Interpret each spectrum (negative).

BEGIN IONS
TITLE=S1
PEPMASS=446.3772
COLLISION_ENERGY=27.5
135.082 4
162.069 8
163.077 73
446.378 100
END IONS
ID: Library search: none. Candidate ion formulas, none certain: C25H53NO3P- (73% of fragment height).

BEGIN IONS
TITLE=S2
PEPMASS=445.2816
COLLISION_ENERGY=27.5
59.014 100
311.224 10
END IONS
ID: Ion formula probably C23H41O8-. Confidence 0.73.
Fragment ions: 59.014: C2H3O2-; 311.224: C18H31O4-

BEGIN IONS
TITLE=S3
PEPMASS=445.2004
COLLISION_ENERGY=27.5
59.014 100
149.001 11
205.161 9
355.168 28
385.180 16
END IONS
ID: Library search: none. Formula: undetermined. Precursor loses C2H4O2 to 385.180. Fragments with one fitting formula: 59.014 C2H3O2-.

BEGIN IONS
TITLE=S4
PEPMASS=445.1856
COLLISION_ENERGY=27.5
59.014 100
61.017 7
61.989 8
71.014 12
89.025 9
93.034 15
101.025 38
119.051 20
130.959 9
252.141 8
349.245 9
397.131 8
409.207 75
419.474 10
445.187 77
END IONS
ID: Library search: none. Formula: undetermined. Fragments with one fitting formula: 101.025 C4H5O3-, 93.034 C6H5O-, 89.025 C3H5O3-, 71.014 C3H3O2-, 59.014 C2H3O2-.

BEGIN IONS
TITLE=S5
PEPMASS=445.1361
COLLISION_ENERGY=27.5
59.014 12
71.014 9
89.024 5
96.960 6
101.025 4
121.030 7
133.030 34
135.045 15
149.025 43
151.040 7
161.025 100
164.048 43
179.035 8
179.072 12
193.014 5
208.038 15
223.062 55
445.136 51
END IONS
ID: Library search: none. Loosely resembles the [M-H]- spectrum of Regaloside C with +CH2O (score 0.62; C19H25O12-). Candidate ion formulas, none certain: C19H25O12- (94% of fragment height). Fragments with one fitting formula: 89.024 C3H5O3-, 71.014 C3H3O2-, 59.014 C2H3O2-.

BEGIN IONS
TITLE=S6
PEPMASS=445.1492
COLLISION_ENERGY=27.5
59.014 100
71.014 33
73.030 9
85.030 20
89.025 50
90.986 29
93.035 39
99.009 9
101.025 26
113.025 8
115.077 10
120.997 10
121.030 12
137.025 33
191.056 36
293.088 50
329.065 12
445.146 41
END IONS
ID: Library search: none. Formula: undetermined. Fragments with one fitting formula: 115.077 C6H11O2-, 101.025 C4H5O3-, 99.009 C4H3O3-, 93.035 C6H5O-, 89.025 C3H5O3-, 85.030 C4H5O2-, 73.030 C3H5O2-, 71.014 C3H3O2-, 59.014 C2H3O2-. Possible markers: 93.035 (phenolate), 89.025 (lactate).

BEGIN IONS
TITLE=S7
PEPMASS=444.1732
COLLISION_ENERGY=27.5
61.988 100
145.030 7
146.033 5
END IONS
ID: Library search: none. Candidate ion formulas, none certain: C16H30NO13- (86% of fragment height).

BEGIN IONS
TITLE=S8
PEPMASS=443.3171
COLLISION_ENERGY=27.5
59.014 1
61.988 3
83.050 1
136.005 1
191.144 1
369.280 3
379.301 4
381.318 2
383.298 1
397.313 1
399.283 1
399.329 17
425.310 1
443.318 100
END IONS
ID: Ion formula C28H43O4-; adduct and structure open.

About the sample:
Source given for the study: Crataegus pinnatifida
Acquired on: Q Exactive
Title: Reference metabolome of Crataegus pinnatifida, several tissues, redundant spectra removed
